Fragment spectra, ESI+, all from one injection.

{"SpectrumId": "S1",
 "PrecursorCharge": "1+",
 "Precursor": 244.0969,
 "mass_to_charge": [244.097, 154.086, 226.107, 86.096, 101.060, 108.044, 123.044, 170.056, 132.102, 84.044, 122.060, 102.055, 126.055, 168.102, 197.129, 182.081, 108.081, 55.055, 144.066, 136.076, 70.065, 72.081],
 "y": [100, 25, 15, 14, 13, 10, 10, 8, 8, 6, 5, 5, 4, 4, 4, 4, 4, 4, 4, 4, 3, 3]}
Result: Likely formula C14H13NO3 ([M+H]+, ion C14H14NO3+). Eluted at 41 s.

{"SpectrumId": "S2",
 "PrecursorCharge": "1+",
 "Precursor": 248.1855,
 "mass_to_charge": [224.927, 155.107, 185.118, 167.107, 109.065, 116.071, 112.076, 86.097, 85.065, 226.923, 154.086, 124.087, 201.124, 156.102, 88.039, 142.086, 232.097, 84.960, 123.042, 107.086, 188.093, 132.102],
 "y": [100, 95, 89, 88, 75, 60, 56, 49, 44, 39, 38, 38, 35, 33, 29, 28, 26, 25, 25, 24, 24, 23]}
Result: Composition C12H26NO4+; not identified further. A better scan would help confirm this. Confidence 0.95. Eluted at 44 s.
Annotated peaks: 85.065 C5H9O+; 86.097 C5H12N+; 88.039 C3H6NO2+; 107.086 C8H11+; 109.065 C7H9O+; 112.076 C6H10NO+; 116.071 C5H10NO2+; 132.102 C6H14NO2+; 155.107 C9H15O2+; 167.107 C10H15O2+; 185.118 C10H17O3+

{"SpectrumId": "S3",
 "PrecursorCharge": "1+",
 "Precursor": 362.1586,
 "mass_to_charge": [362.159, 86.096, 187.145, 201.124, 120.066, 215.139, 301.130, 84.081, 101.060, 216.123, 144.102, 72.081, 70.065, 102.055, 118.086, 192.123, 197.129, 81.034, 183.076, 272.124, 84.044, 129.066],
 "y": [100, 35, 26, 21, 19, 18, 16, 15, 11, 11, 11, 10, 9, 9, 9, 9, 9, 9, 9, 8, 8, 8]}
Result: By mass alone: 144.102 C7H14NO2+, 129.066 C5H9N2O2+, 120.066 C4H10NO3+, 118.086 C5H12NO2+, 102.055 C4H8NO2+, 101.060 C5H9O2+, 86.096 C5H12N+, 84.081 C5H10N+, 84.044 C4H6NO+, 81.034 C5H5O+, 72.081 C4H10N+, 70.065 C4H8N+. Possible markers: 86.096 (leucine or isoleucine immonium), 84.081 (lysine or pipecolate immonium), 84.044 (glutamate or glutamine fragment). Eluted at 30 s.

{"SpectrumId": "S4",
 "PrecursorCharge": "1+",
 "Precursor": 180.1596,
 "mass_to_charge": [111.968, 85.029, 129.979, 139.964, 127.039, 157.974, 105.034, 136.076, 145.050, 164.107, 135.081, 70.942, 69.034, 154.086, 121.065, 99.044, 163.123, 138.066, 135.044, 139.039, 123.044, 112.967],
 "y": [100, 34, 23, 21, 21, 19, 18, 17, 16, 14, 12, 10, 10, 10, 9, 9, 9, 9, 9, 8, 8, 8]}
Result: Reads as inorganic or metal-containing ion. A better scan would help confirm this. Confidence 0.78. Eluted at 39 s.

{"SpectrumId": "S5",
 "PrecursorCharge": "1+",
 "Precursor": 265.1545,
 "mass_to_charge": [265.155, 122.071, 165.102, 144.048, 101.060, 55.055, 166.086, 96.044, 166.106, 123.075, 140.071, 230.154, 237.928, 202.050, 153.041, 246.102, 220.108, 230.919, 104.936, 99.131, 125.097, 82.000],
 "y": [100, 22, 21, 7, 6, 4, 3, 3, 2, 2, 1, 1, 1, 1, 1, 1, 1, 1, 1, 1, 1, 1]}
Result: Composition C14H21N2O3+; not identified further. A better scan would help confirm this. Confidence 0.97. Eluted at 43 s.
Annotated peaks: 55.055 C4H7+; 96.044 C5H6NO+; 101.060 C5H9O2+; 140.071 C7H10NO2+; 165.102 C9H13N2O+; 166.086 C9H12NO2+; 265.155 C14H21N2O3+ precursor

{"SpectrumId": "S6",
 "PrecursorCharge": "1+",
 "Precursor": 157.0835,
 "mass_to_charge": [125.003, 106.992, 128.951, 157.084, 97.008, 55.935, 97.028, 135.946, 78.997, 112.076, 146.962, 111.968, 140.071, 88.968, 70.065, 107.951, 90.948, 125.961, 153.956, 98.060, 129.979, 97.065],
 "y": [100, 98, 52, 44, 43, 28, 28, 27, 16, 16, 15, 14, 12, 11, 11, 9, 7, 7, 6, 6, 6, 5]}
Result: By mass alone: 112.076 C6H10NO+, 98.060 C5H8NO+, 97.028 C5H5O2+. Eluted at 38 s.

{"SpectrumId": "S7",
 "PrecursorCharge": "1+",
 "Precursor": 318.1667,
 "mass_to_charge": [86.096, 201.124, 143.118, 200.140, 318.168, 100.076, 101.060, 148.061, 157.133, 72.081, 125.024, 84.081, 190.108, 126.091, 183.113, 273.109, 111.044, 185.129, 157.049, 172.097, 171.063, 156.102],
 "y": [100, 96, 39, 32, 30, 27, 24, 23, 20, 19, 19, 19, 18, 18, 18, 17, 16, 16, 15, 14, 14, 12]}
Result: Tentative composition C13H24N3O6+. Confidence 0.80. Eluted at 36 s.
Annotated peaks: 72.081 C4H10N+; 84.081 C5H10N+; 86.096 C5H12N+; 100.076 C5H10NO+; 101.060 C5H9O2+; 111.044 C6H7O2+; 125.024 C6H5O3+; 126.091 C7H12NO+; 143.118 C7H15N2O+; 148.061 C5H10NO4+; 156.102 C8H14NO2+; 157.049 C7H9O4+; 157.133 C8H17N2O+; 171.063 C6H9N3O3+•; 172.097 C8H14NO3+; 183.113 C9H15N2O2+; 185.129 C9H17N2O2+; 190.108 C8H16NO4+; 200.140 C9H18N3O2+; 201.124 C9H17N2O3+; 273.109 C11H17N2O6+; 318.168 C13H24N3O6+ precursor
Ranked candidates for C13H23N3O6 [M+H]+: 0.07 Gly-Ile-Glu, CCC(C)C(NC(=O)CN)C(=O)NC(CCC(=O)O)C(=O)O; 0.05 Leu-Asp-Ala, CC(C)CC(N)C(=O)NC(CC(=O)O)C(=O)NC(C)C(=O)O; 0.04 Leu-Ala-Asp, CC(C)CC(N)C(=O)NC(C)C(=O)NC(CC(=O)O)C(=O)O; 0.04 Gly-Leu-Glu, CC(C)CC(NC(=O)CN)C(=O)NC(CCC(=O)O)C(=O)O; 0.03 Leu-Gly-Glu, CC(C)CC(N)C(=O)NCC(=O)NC(CCC(=O)O)C(=O)O; 0.77 something else

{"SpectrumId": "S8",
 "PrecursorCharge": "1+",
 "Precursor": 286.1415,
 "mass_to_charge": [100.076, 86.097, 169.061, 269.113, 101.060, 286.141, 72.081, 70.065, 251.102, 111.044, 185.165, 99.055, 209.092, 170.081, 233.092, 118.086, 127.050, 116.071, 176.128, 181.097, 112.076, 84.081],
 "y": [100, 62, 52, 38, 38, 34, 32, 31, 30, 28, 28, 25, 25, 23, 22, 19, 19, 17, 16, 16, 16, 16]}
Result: Tentative composition C15H21NNaO3+. Confidence 0.57. Eluted at 30 s.
Annotated peaks: 70.065 C4H8N+; 72.081 C4H10N+; 84.081 C5H10N+; 86.097 C5H12N+; 100.076 C5H10NO+; 101.060 C5H9O2+; 111.044 C6H7O2+; 112.076 C6H10NO+; 116.071 C5H10NO2+; 118.086 C5H12NO2+; 170.081 C8H12NO3+; 176.128 C8H18NO3+; 286.141 C15H21NNaO3+ precursor
Ranked candidates for C15H21NO3 [M+Na]+: 0.31 1-(4-ethoxyphenyl)-3-morpholin-4-ylpropan-1-one, CCOc1ccc(C(=O)CCN2CCOCC2)cc1; 0.69 something else

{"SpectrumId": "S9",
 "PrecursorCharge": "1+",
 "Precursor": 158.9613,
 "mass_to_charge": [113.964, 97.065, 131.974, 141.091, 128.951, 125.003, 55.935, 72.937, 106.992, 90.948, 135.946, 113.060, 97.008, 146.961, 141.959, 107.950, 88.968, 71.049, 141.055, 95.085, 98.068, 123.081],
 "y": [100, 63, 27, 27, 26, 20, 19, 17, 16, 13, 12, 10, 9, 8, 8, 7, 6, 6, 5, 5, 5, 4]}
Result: Reads as inorganic or metal-containing ion. Confidence 0.80. Eluted at 43 s.

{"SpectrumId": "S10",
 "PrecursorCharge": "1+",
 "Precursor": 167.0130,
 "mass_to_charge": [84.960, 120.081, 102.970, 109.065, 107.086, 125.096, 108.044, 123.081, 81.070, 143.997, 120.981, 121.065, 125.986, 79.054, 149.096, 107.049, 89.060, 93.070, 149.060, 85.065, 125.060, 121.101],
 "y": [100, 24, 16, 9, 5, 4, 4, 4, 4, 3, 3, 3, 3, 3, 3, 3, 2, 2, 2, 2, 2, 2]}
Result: Likely calcium adduct ion: CaC5H7N2O2+. Confidence 0.54. Eluted at 43 s.

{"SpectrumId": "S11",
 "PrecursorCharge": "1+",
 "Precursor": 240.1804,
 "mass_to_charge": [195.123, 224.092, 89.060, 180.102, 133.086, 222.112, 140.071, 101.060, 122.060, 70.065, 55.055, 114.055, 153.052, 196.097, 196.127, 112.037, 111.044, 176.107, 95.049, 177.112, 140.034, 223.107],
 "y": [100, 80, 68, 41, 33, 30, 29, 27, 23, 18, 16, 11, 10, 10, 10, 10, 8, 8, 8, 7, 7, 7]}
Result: [M+NH4]+ of C10H22O5; best candidate, uncertain: 3,6,9,12-Tetraoxatetradecan-1-ol, CCOCCOCCOCCOCCO. Likely class: Organooxygen compounds. A better scan would help confirm this. Confidence 0.55. Eluted at 34 s.
Annotated peaks: 55.055 C4H7+; 89.060 C4H9O2+; 95.049 C6H7O+; 101.060 C5H9O2+; 111.044 C6H7O2+; 177.112 C8H17O4+; 195.123 C8H19O5+
Ranked candidates for C10H22O5 [M+NH4]+: 0.55 3,6,9,12-Tetraoxatetradecan-1-ol, CCOCCOCCOCCOCCO; 0.45 something else

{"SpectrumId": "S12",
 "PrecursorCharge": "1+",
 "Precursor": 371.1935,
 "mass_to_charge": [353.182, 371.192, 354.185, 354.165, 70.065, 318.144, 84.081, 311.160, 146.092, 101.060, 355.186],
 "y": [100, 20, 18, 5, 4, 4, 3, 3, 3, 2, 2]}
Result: Formula candidates: C16H27N4O6+ 0.74; C17H31N4OS2+ 0.22. The first would be C16H26N4O6 as [M+H]+. Assuming C16H27N4O6+: fragment formulas: 354.165 C16H24N3O6+, 353.182 C16H25N4O5+, 70.065 C4H8N+. Eluted at 35 s.

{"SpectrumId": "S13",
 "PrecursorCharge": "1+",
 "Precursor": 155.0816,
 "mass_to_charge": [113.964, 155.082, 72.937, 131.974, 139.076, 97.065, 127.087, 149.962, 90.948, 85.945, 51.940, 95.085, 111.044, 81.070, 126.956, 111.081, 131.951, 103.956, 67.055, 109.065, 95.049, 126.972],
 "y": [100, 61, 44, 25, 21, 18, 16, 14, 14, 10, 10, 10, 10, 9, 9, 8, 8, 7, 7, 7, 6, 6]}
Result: Likely formula C7H10N2O2 ([M+H]+, ion C7H11N2O2+). Some main peaks are unassigned, so the spectrum may be mixed. Eluted at 44 s.

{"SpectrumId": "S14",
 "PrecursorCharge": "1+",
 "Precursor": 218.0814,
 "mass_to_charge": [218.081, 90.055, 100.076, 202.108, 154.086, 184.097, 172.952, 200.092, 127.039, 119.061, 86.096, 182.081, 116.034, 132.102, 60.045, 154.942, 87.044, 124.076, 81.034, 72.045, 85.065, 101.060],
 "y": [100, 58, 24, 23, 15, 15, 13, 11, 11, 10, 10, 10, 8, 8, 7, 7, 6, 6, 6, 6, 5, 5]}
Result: By mass alone: 154.086 C8H12NO2+, 124.076 C7H10NO+, 85.065 C5H9O+, 81.034 C5H5O+, 72.045 C3H6NO+, 60.045 C2H6NO+. Eluted at 40 s.

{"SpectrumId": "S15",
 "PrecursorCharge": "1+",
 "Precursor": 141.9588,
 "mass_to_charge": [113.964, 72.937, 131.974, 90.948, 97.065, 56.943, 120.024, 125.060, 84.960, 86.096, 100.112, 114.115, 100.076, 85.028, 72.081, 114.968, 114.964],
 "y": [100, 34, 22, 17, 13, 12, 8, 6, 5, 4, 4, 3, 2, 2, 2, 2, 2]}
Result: Reads as inorganic or metal-containing ion. Confidence 0.80. Eluted at 32 s.

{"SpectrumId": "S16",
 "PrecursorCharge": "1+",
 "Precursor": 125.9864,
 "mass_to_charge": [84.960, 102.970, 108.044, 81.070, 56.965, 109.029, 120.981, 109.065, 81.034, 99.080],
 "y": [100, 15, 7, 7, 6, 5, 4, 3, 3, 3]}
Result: Likely calcium adduct ion: CaC3H4NO2+. Confidence 0.65. Eluted at 44 s.

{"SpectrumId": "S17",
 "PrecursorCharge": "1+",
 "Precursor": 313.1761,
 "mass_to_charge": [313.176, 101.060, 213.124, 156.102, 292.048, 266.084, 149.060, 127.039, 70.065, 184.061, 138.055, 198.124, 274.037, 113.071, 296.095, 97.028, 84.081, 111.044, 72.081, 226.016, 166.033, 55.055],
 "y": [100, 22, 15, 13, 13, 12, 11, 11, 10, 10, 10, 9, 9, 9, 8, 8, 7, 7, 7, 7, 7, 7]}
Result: Tentative composition C15H25N2O5+. A better scan would help confirm this. Confidence 0.75. Eluted at 36 s.
Annotated peaks: 55.055 C4H7+; 70.065 C4H8N+; 72.081 C4H10N+; 84.081 C5H10N+; 97.028 C5H5O2+; 101.060 C5H9O2+; 111.044 C6H7O2+; 113.071 C5H9N2O+; 127.039 C6H7O3+; 138.055 C7H8NO2+; 149.060 C9H9O2+; 156.102 C8H14NO2+; 184.061 C8H10NO4+; 213.124 C10H17N2O3+; 313.176 C15H25N2O5+ precursor

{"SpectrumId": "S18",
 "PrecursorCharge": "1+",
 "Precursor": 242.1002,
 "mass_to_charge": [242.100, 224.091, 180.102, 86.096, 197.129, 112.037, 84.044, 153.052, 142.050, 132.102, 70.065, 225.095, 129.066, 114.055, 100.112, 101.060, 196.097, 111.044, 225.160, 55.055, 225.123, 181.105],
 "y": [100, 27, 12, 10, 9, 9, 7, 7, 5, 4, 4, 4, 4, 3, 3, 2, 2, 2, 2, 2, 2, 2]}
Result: Tentative composition C9H17NNaO5+. Eluted at 36 s.

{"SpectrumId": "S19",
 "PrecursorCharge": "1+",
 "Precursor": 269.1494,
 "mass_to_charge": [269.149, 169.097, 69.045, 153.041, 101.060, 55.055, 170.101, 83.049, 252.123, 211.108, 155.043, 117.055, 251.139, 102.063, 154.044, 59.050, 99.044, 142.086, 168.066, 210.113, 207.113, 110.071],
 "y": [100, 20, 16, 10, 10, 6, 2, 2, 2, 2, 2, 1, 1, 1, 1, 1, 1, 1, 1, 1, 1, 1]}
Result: Tentative composition C13H21N2O4+. Confidence 0.69. Eluted at 31 s.
Annotated peaks: 55.055 C4H7+; 59.050 C3H7O+; 69.045 C3H5N2+; 83.049 C5H7O+; 99.044 C5H7O2+; 101.060 C5H9O2+; 117.055 C5H9O3+; 169.097 C8H13N2O2+; 211.108 C10H15N2O3+; 251.139 C13H19N2O3+; 252.123 C13H18NO4+; 269.149 C13H21N2O4+ precursor
Ranked candidates for C13H21N2O4 [M]+: 0.17 O=C(O)CCCCn1cc[n+](CCCCC(=O)O)c1 (in silico); 0.83 something else

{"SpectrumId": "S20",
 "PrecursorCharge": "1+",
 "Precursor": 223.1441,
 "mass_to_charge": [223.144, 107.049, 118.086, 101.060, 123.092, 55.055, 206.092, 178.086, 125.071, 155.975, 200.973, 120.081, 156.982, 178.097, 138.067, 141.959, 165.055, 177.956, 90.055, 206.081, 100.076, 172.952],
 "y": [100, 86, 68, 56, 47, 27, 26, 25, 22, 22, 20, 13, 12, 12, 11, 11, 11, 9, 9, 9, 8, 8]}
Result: Tentative composition C12H19N2O2+. Confidence 0.87. Eluted at 35 s.
Annotated peaks: 55.055 C4H7+; 90.055 C3H8NO2+; 100.076 C5H10NO+; 101.060 C5H9O2+; 107.049 C7H7O+; 118.086 C5H12NO2+; 120.081 C8H10N+; 123.092 C7H11N2+; 125.071 C6H9N2O+; 178.086 C10H12NO2+; 223.144 C12H19N2O2+ precursor

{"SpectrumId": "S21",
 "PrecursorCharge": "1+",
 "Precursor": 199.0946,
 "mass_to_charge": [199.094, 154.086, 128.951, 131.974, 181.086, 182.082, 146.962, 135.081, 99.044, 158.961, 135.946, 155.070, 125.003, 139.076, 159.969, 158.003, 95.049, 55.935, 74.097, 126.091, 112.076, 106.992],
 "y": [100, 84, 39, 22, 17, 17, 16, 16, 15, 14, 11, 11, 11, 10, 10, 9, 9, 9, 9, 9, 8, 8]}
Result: Tentative composition C8H16NaO4+. Another ion of the same compound would help confirm this. Some main peaks are unassigned, so the spectrum may be mixed. Eluted at 41 s.

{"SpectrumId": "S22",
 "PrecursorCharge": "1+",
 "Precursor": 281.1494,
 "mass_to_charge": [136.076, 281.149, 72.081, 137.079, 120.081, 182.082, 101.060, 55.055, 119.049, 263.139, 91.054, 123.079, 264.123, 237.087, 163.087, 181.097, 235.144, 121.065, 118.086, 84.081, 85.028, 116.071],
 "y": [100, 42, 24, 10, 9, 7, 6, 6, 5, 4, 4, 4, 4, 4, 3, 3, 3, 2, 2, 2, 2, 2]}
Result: [M+H]+ of C14H20N2O4; a weak lead is Val-Tyr, CC(C)C(N)C(=O)NC(Cc1ccc(O)cc1)C(=O)O or something close to it. Likely class: Carboxylic acids and derivatives. Confidence 0.67. Eluted at 37 s.
Annotated peaks: 55.055 C4H7+; 72.081 C4H10N+; 91.054 C7H7+; 101.060 C5H9O2+; 119.049 C8H7O+; 120.081 C8H10N+; 136.076 C8H10NO+; 182.082 C9H12NO3+; 263.139 C14H19N2O3+; 281.149 C14H21N2O4+ precursor
Ranked candidates for C14H20N2O4 [M+H]+: 0.21 Val-Tyr, CC(C)C(N)C(=O)NC(Cc1ccc(O)cc1)C(=O)O; 0.05 Tyrosyl-Valine, CC(C)C(NC(=O)C(N)Cc1ccc(O)cc1)C(=O)O; 0.74 something else
